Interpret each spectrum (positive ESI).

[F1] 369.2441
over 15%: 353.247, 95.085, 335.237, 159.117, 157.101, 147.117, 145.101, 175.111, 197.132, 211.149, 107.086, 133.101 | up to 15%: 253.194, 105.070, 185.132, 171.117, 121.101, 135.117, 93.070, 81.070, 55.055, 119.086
Small ions: 171.117 C13H15+, 159.117 C12H15+, 157.101 C12H13+, 147.117 C11H15+, 145.101 C11H13+, 135.117 C10H15+, 133.101 C10H13+, 121.101 C9H13+, 119.086 C9H11+, 107.086 C8H11+, 105.070 C8H9+, 95.085 C7H11+, 93.070 C7H9+, 81.070 C6H9+, 55.055 C4H7+. Formula: undetermined. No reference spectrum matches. tR 4.5 min.

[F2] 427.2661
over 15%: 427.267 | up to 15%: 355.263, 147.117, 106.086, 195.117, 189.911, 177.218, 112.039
Small ions: 147.117 C11H15+, 112.039 C5H6NO2+, 106.086 C4H12NO2+. Formula: undetermined. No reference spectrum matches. tR 4.3 min.

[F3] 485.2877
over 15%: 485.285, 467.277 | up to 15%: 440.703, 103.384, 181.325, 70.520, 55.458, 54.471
Best ion formula, uncertain: C27H42NaO6+. This scan alone may not settle the call. tR 4.4 min.

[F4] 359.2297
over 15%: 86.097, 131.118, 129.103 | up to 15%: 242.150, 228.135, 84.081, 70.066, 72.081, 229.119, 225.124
Tentatively Ile-Gln-Val, CCC(C)C(N)C(=O)NC(CCC(N)=O)C(=O)NC(C(=O)O)C(C)C or a related isomer (C16H30N4O5, [M+H]+). Class: Carboxylic acids and derivatives. Confidence 0.52. tR 2.2 min.
Assigned peaks: 242.150 = C11H20N3O3+; 229.119 = C10H17N2O4+; 225.124 = C11H17N2O3+; 131.118 = C6H15N2O+; 129.103 = C6H13N2O+; 86.097 = C5H12N+; 84.081 = C5H10N+; 72.081 = C4H10N+; 70.066 = C4H8N+
Candidates for C16H30N4O5 [M+H]+, with the chance of each: Ile-Gln-Val, CCC(C)C(N)C(=O)NC(CCC(N)=O)C(=O)NC(C(=O)O)C(C)C: 0.38; Leu-Gln-Val, CC(C)CC(N)C(=O)NC(CCC(N)=O)C(=O)NC(C(=O)O)C(C)C: 0.11; other: 0.51

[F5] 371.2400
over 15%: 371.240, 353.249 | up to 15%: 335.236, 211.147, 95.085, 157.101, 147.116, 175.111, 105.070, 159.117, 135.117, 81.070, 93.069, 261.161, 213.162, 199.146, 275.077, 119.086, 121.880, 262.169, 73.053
Small ions: 159.117 C12H15+, 157.101 C12H13+, 147.116 C11H15+, 135.117 C10H15+, 119.086 C9H11+, 105.070 C8H9+, 95.085 C7H11+, 93.069 C7H9+, 81.070 C6H9+. Formula: undetermined. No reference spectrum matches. tR 3.7 min.

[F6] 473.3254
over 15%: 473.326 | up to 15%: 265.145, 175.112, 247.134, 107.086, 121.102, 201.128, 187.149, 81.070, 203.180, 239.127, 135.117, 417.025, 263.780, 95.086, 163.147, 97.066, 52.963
Best ion formula, uncertain: C29H45O5+. This scan alone may not settle the call. Confidence 0.79. tR 4.4 min.
Assigned peaks: 473.326 = C29H45O5+ (precursor); 247.134 = C15H19O3+; 239.127 = C13H19O4+; 203.180 = C15H23+; 201.128 = C14H17O+; 175.112 = C12H15O+; 163.147 = C12H19+; 135.117 = C10H15+; 121.102 = C9H13+; 107.086 = C8H11+; 97.066 = C6H9O+; 95.086 = C7H11+; 81.070 = C6H9+

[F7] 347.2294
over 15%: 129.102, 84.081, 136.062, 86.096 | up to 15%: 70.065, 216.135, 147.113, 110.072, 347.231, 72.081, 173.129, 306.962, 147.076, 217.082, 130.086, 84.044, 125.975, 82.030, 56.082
Tentatively Leu-Lys-Ser, CC(C)CC(N)C(=O)NC(CCCCN)C(=O)NC(CO)C(=O)O or a related isomer (C15H30N4O5, [M+H]+). Confidence 0.51. tR 0.5 min.
Assigned peaks: 347.231 = C15H31N4O5+ (precursor); 217.082 = C8H13N2O5+; 216.135 = C9H18N3O3+; 173.129 = C8H17N2O2+; 147.113 = C6H15N2O2+; 147.076 = C5H11N2O3+; 130.086 = C6H12NO2+; 129.102 = C6H13N2O+; 110.072 = C5H8N3+; 86.096 = C5H12N+; 84.081 = C5H10N+; 84.044 = C4H6NO+; 72.081 = C4H10N+; 70.065 = C4H8N+

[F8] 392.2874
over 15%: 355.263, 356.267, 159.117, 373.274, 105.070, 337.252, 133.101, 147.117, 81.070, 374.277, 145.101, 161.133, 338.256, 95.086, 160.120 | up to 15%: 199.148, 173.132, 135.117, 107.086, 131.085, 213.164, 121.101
Likely formula C24H38O4 ([M+H]+, ion C24H39O4+). The selected precursor is its M+1 isotope peak. Confidence 0.76. tR 4.7 min.

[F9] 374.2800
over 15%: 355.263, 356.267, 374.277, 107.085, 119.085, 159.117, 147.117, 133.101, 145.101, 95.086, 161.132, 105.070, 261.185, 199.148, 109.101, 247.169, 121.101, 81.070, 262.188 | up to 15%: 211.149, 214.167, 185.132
Small ions: 161.132 C12H17+, 159.117 C12H15+, 147.117 C11H15+, 145.101 C11H13+, 133.101 C10H13+, 121.101 C9H13+, 119.085 C9H11+, 109.101 C8H13+, 107.085 C8H11+, 105.070 C8H9+, 95.086 C7H11+, 81.070 C6H9+. Formula: undetermined. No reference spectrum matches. tR 4.9 min.

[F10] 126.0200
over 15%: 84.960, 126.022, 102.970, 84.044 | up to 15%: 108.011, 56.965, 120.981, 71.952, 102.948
Likely formula C2H7NO3S ([M+H]+, ion C2H8NO3S+). Some main peaks are unassigned, so the spectrum may be mixed. tR 0.4 min.

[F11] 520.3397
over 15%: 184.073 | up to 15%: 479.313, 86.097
Likely the lipid LPC 18:2 (C26H50NO7P, [M+H]+). Confidence 0.82. tR 6.0 min.
Assigned peaks: 479.313 = C24H48O7P+ (C2H3N lost); 184.073 = C5H15NO4P+; 86.097 = C5H12N+

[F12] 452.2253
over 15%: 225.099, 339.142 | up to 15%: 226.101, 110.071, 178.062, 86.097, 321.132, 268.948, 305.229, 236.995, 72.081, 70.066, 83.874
Small ions: 110.071 C5H8N3+, 86.097 C5H12N+, 72.081 C4H10N+, 70.066 C4H8N+. Formula: undetermined. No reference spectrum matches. tR 2.3 min.

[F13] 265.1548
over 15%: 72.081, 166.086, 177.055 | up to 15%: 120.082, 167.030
Tentatively Valylphenylalanine, CC(C)C(N)C(=O)NC(Cc1ccccc1)C(=O)O or a related isomer (C14H20N2O3, [M+H]+). Class: Carboxylic acids and derivatives. Confidence 0.65. tR 1.9 min.
Assigned peaks: 177.055 = C10H9O3+ (C4H12N2 lost); 166.086 = C9H12NO2+ (C5H9NO lost); 120.082 = C8H10N+; 72.081 = C4H10N+
Candidates for C14H20N2O3 [M+H]+, with the chance of each: Valylphenylalanine, CC(C)C(N)C(=O)NC(Cc1ccccc1)C(=O)O: 0.65; other: 0.35

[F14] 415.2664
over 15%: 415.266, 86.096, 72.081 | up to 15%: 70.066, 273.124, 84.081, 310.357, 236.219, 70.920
Small ions: 86.096 C5H12N+, 84.081 C5H10N+, 72.081 C4H10N+, 70.066 C4H8N+. Often a marker: 86.096 (leucine or isoleucine immonium), 70.066 (proline immonium); isomers are possible. Formula: undetermined. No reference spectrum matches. tR 3.0 min.

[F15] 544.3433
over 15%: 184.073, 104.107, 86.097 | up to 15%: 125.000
Small ions: 104.107 C5H14NO+, 86.097 C5H12N+. Often a marker: 104.107 (choline); isomers are possible. Ranked ion formulas (unconfirmed): C35H46NO4+ (score 0.18, explains 75%). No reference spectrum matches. tR 6.0 min.

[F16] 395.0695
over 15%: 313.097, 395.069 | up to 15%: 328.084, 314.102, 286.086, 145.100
[M+H]+ of C20H14N2O5S; best candidate, uncertain: 1-amino-4-anilino-9,10-dioxoanthracene-2-sulfonic acid, Nc1c(S(=O)(=O)O)cc(Nc2ccccc2)c2c1C(=O)c1ccccc1C2=O. Class: Anthracenes. Confidence 0.67. tR 5.0 min.
Assigned peaks: 395.069 = C20H15N2O5S+ (precursor); 328.084 = C20H12N2O3+•; 313.097 = C20H13N2O2+ (H2O3S lost); 286.086 = C19H12NO2+
Candidates for C20H14N2O5S [M+H]+, with the chance of each: 1-amino-4-anilino-9,10-dioxoanthracene-2-sulfonic acid, Nc1c(S(=O)(=O)O)cc(Nc2ccccc2)c2c1C(=O)c1ccccc1C2=O: 0.67; O=c1c2c([nH]c3ccccc13)Cc1c([nH]c3cccc(S(=O)(=O)O)c3c1=O)C2: 0.08; 1,3-diamino-9,10-dioxo-4-phenylanthracene-2-sulfonic acid, Nc1c2c(c(-c3ccccc3)c(N)c1S(=O)(=O)O)C(=O)c1ccccc1C2=O: 0.03; other: 0.22

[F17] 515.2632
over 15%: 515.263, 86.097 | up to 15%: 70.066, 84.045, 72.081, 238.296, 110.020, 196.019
Tentatively O=C1C2c3cc(ccc3OC2c2ccc(O)cc2)C2CC(O)=NCCCN1CCCCNCCCN2 or a related isomer (C28H36N4O4, [M+Na]+). Class: 2-arylbenzofuran flavonoids. This ion alone may not settle the call. Confidence 0.51. tR 2.7 min.
Assigned peaks: 515.263 = C28H36N4NaO4+ (precursor); 86.097 = C5H12N+; 84.045 = C4H6NO+; 72.081 = C4H10N+; 70.066 = C4H8N+

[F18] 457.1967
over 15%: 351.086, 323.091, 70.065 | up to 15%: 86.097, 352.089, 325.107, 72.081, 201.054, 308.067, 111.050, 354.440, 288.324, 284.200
Best ion formula, uncertain: C24H29N2O7+. Some main peaks are unassigned, so the spectrum may be mixed. tR 3.1 min.

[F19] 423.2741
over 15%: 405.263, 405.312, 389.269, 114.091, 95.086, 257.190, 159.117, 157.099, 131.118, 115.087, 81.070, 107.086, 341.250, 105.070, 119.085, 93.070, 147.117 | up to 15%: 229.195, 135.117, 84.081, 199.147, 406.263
Mass differences fit H2O to 405.263. Small ions: 159.117 C12H15+, 147.117 C11H15+, 135.117 C10H15+, 131.118 C6H15N2O+, 119.085 C9H11+, 115.087 C5H11N2O+, 114.091 C6H12NO+, 107.086 C8H11+, 105.070 C8H9+, 95.086 C7H11+, 93.070 C7H9+, 84.081 C5H10N+, 81.070 C6H9+. Formula: undetermined. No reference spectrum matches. tR 4.9 min.

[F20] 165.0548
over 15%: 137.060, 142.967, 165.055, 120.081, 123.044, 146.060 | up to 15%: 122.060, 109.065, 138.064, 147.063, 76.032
Mass differences fit CO to 137.060, C2H2O to 123.044. Small ions: 123.044 C7H7O2+, 109.065 C7H9O+. Formula: undetermined. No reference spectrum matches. tR 1.2 min.

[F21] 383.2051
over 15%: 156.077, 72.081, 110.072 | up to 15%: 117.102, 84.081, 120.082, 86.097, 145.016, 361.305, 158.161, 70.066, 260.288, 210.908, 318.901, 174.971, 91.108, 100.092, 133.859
Best ion formula, uncertain: C16H27N6O5+. Confidence 0.61. tR 0.5 min.
Assigned peaks: 156.077 = C6H10N3O2+; 120.082 = C8H10N+; 117.102 = C5H13N2O+; 110.072 = C5H8N3+; 86.097 = C5H12N+; 84.081 = C5H10N+; 72.081 = C4H10N+; 70.066 = C4H8N+

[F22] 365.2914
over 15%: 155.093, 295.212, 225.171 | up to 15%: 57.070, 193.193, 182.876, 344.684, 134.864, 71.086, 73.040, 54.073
Ranked ion formulas (unconfirmed): C20H37N4O2+ (score 0.63, explains 74%). The first would be C20H36N4O2 as [M+H]+. Under C20H37N4O2+: fragment formulas: 295.212 C15H27N4O2+, 225.171 C11H21N4O+, 155.093 C6H11N4O+, 73.040 C2H5N2O+, 71.086 C5H11+, 57.070 C4H9+. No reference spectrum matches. tR 5.6 min.

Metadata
Organism or sample type: Rattus norvegicus
MS platform: Q Exactive
Preparation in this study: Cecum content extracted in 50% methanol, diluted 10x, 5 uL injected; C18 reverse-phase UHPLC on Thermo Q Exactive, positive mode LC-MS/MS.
This injection: material: cecum; setting: site NY; method: C18 reverse phase, positive mode, Q Exactive; extract: 50% MeOH
Study: CMI - SEED - Cecum Metabolomics
Keywords: rat, cecum, SEED, CMI
